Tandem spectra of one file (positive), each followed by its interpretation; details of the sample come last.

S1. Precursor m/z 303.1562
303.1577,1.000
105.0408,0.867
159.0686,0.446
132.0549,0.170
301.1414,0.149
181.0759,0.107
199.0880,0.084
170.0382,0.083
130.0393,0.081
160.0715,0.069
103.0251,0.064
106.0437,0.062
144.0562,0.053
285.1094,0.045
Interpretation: Fragments with one fitting formula: 132.0549 C7H6N3+, 130.0393 C7H4N3+. Candidate ion formulas, none certain: C10H25N4NaO3P+ (73% of fragment height). Observed at 2.6 min.

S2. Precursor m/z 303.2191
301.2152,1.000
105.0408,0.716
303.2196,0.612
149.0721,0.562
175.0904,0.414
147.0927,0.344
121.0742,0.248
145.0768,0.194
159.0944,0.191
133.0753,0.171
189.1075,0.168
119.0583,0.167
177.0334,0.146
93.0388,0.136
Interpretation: Fragments with one fitting formula: 133.0753 C8H9N2+. Observed at 3.5 min.

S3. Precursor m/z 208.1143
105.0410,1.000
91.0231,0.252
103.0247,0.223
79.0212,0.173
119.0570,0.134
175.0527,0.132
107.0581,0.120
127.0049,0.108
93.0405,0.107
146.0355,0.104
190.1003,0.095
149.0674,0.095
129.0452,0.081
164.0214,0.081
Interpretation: Unknown. Observed at 3.0 min.

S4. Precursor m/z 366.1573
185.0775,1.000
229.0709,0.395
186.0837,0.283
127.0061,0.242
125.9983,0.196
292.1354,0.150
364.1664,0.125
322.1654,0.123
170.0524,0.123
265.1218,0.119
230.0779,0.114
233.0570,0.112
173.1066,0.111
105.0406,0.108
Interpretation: Losses from the precursor: CO2 to 322.1654. Fragments with one fitting formula: 173.1066 C11H13N2+. Observed at 2.9 min.

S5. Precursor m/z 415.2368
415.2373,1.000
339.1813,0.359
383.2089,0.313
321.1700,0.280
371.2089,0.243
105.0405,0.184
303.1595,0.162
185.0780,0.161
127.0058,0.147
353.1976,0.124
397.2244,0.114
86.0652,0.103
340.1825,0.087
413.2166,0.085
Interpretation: Losses from the precursor: H2O to 397.2244, CH4O to 383.2089. Observed at 2.8 min.

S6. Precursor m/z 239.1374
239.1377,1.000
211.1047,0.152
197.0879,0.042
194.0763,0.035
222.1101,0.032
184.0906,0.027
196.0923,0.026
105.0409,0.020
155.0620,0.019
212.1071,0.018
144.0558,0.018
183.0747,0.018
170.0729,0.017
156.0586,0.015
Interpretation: Losses from the precursor: NH3 to 222.1101, C2H4 to 211.1047, C4H8 to 183.0747. Observed at 3.0 min.

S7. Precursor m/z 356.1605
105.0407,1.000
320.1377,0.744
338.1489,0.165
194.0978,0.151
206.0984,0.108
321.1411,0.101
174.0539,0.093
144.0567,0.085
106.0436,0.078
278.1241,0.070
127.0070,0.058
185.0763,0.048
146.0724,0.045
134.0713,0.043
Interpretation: Losses from the precursor: H2O to 338.1489, 2 H2O to 320.1377. Observed at 2.7 min.

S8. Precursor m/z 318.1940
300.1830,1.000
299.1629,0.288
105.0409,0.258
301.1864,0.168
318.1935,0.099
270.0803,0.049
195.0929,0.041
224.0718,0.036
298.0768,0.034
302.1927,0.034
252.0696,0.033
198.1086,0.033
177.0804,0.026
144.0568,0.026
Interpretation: Losses from the precursor: H2O to 300.1830. Observed at 3.1 min.

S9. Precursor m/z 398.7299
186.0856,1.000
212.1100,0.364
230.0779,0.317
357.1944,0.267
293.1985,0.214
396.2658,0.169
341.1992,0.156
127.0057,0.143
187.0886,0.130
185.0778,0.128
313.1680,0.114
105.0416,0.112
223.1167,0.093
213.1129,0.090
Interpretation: No confident match or formula. Observed at 4.0 min.

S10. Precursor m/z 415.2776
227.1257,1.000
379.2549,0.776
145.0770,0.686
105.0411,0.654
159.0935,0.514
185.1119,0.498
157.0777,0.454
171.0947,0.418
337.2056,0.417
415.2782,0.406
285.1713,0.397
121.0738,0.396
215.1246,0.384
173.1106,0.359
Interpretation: Losses from the precursor: 2 H2O to 379.2549. Observed at 4.3 min.

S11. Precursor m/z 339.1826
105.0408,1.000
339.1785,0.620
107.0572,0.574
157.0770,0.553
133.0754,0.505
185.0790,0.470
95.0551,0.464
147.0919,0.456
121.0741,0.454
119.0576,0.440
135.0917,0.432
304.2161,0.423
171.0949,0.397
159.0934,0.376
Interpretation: Fragments with one fitting formula: 147.0919 C9H11N2+, 135.0917 C8H11N2+, 133.0754 C8H9N2+. Observed at 4.0 min.

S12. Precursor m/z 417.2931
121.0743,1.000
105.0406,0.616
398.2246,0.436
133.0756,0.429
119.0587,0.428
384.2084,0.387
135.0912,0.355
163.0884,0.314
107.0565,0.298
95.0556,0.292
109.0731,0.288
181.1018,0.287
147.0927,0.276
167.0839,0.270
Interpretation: Fragments with one fitting formula: 135.0912 C8H11N2+, 133.0756 C8H9N2+. Observed at 4.3 min.

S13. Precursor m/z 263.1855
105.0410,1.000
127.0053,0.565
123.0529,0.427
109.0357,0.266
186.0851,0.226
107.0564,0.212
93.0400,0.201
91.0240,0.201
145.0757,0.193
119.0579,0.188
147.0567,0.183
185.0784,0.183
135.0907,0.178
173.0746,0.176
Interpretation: Fragments with one fitting formula: 145.0757 C9H9N2+. Observed at 3.5 min.

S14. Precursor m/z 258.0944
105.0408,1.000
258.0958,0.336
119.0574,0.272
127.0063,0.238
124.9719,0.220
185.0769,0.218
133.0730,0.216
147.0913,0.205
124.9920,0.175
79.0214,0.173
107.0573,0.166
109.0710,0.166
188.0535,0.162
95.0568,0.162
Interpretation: No confident match or formula. Observed at 3.2 min.

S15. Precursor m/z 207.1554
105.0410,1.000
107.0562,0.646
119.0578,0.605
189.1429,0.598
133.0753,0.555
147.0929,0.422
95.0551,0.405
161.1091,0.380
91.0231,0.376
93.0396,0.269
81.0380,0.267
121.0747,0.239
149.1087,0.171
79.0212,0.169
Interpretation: Unassigned. Observed at 4.0 min.

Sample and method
Organism or sample type: Clitocybe nebularis
Acquired on: impact HD
Material: mushroom fruiting body tissue
Extract: methanol
Setting: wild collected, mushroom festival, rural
Study: Mount Pisgah Mushrooms 2019 Samples
MassIVE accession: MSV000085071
